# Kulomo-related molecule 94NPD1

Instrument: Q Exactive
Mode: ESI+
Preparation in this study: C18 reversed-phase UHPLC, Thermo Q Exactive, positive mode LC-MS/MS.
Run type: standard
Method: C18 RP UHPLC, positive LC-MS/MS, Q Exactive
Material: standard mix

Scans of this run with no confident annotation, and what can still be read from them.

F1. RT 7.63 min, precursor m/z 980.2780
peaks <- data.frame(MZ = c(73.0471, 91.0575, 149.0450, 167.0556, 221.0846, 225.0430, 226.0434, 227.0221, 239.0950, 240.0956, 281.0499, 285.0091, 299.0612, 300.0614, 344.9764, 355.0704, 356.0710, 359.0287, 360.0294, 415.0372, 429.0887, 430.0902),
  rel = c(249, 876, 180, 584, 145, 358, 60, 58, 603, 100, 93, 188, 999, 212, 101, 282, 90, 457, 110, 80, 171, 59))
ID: Reads as siloxane background ion.

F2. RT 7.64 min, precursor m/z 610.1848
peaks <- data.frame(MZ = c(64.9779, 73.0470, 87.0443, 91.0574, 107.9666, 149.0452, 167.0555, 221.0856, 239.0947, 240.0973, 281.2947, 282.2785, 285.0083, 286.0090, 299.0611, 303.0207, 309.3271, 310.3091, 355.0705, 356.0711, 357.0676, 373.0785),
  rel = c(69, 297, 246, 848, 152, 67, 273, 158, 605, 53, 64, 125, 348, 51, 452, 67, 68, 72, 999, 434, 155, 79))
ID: Reads as siloxane background ion.

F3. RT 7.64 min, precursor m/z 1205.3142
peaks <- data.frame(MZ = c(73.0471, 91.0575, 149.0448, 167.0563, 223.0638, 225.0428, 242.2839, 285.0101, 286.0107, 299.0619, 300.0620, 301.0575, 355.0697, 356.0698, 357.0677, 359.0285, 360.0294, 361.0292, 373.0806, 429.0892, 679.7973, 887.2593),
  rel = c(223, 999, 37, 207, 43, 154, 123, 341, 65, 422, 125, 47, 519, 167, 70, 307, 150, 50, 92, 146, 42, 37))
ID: Reads as siloxane background ion.

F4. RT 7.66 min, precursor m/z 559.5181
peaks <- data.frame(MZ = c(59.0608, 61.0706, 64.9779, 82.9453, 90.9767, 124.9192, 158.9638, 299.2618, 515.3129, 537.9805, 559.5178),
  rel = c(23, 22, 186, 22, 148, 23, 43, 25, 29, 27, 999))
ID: Reads as inorganic or metal-containing ion.

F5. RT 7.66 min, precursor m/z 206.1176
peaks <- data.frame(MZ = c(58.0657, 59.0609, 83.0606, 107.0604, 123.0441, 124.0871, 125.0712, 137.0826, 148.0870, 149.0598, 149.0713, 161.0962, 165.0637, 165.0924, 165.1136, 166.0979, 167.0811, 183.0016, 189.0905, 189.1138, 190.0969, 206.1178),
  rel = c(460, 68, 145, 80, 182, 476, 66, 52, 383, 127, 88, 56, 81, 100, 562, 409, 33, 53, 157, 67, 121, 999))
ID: Tentative composition C12H16NO2+. This spectrum alone may not be enough to confirm it.

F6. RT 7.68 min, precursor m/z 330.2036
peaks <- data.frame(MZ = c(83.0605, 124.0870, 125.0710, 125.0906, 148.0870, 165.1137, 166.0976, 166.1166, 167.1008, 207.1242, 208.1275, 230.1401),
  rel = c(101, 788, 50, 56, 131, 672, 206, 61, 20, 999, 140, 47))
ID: Candidate ion formulas, none certain: C16H24N7O+, score 0.09. By mass alone: 83.0605 C4H7N2+.

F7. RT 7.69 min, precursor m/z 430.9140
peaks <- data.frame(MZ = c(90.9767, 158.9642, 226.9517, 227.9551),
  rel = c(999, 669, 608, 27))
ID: Reads as salt cluster ion (C6H6O12Na7+).

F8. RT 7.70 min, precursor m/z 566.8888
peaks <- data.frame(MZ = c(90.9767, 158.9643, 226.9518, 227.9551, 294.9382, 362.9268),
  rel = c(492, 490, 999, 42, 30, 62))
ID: Reads as inorganic or metal-containing ion.

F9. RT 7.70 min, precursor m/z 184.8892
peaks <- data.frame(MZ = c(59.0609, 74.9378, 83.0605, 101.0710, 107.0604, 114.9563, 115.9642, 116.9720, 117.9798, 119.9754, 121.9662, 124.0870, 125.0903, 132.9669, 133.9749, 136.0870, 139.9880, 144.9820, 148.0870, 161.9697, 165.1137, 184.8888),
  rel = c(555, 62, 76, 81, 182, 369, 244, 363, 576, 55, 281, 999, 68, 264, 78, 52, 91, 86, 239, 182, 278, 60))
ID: Reads as inorganic or metal-containing ion.

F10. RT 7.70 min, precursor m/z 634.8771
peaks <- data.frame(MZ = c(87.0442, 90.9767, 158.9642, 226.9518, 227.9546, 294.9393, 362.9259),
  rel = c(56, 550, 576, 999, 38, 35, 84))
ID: Reads as inorganic or metal-containing ion.

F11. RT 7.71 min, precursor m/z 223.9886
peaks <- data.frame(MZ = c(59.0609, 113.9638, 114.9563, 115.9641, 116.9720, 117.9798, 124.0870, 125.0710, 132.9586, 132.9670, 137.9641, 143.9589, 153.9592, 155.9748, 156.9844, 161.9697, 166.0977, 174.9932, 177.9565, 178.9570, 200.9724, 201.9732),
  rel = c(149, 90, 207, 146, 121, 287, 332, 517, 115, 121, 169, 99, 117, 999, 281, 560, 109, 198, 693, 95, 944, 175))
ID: Reads as inorganic or metal-containing ion.

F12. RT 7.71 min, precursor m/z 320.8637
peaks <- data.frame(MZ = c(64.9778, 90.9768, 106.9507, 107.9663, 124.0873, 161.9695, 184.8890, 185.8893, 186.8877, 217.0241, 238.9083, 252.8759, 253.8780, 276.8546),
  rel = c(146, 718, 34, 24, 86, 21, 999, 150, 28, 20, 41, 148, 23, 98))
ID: Reads as inorganic or metal-containing ion.

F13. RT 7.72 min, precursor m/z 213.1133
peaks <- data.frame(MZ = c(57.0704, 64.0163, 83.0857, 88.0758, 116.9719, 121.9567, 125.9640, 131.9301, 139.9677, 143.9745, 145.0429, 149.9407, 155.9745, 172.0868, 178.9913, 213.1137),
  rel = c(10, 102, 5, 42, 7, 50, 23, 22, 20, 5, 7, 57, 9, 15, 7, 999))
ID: Tentative composition C12H13N4+. Another ion of the same compound would help confirm this.

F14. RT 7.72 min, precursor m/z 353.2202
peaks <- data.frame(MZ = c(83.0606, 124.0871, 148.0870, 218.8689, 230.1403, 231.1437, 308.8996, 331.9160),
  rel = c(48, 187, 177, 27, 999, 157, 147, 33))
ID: Reads as magnesium adduct ion (MgC13H35N3O4S+).

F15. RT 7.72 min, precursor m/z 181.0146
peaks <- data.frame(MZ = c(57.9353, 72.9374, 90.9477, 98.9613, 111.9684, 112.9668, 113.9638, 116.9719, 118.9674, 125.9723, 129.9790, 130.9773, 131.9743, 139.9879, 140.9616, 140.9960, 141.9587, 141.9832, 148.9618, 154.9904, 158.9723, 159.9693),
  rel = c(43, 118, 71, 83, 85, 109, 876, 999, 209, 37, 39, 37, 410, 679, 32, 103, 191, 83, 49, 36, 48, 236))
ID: Reads as inorganic or metal-containing ion.

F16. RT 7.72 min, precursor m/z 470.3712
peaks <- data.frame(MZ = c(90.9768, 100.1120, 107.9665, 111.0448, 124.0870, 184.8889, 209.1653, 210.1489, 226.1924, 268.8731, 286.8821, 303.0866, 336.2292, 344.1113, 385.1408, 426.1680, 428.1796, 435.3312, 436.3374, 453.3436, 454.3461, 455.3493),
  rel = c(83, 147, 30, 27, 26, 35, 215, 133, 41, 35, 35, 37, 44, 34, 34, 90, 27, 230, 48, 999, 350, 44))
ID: [M+NH4]+ of C24H44N4O4; a weak lead is O=C1CCCCC(=O)NCCCCCCNC(=O)CCCCC(=O)NCCCCCCN1 or something close to it. Likely class: Lactams.
Possible structures for C24H44N4O4 [M+NH4]+ (probability): O=C1CCCCC(=O)NCCCCCCNC(=O)CCCCC(=O)NCCCCCCN1 0.37; none of these 0.63
Peak formulas, by exact mass: 100.1120 C6H14N+; 209.1653 C12H21N2O+; 210.1489 C12H20NO2+; 226.1924 C12H24N3O+; 435.3312 C24H43N4O3+ (H2O + NH3 lost); 453.3436 C24H45N4O4+ (NH3 lost)

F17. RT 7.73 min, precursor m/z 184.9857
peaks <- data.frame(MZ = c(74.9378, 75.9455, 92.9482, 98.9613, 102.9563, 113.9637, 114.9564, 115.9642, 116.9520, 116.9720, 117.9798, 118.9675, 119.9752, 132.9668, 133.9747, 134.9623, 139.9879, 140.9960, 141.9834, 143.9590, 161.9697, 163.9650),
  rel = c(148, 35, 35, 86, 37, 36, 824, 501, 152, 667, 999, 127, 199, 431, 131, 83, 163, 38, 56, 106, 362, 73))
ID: Reads as inorganic or metal-containing ion.

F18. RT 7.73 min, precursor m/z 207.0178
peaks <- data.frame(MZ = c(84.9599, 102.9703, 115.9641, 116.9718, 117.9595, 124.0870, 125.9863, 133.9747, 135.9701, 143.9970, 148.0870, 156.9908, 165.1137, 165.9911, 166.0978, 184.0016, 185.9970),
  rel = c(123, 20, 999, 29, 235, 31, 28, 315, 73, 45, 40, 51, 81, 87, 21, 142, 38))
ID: Reads as inorganic or metal-containing ion.

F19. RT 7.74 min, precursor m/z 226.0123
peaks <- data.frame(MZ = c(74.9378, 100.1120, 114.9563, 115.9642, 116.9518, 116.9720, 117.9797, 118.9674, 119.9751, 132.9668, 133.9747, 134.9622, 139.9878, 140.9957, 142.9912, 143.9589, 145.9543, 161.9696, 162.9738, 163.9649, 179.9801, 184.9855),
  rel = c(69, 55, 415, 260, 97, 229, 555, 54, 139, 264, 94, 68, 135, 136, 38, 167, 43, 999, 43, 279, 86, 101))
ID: Reads as inorganic or metal-containing ion.

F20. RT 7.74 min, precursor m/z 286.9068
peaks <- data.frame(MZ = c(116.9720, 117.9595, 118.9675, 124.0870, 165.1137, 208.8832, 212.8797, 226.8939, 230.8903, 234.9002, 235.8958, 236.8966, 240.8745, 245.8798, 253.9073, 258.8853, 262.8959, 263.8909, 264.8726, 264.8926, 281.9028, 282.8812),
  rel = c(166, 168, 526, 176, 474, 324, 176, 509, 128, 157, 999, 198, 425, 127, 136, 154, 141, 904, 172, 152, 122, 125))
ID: Reads as inorganic or metal-containing ion.

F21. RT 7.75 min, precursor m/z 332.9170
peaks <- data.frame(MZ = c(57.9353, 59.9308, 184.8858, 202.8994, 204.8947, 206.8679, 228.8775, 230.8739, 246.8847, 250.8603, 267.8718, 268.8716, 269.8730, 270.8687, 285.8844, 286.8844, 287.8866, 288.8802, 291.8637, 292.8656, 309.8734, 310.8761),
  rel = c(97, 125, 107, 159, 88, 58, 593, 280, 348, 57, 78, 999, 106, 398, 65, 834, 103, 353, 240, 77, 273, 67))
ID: Reads as inorganic or metal-containing ion.

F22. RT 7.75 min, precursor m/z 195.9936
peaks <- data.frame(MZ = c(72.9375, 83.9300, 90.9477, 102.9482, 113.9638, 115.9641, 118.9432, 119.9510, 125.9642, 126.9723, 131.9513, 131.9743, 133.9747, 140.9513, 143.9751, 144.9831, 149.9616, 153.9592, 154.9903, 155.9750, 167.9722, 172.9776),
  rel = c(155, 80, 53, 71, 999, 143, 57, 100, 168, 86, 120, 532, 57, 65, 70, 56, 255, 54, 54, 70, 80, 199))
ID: Reads as inorganic or metal-containing ion.
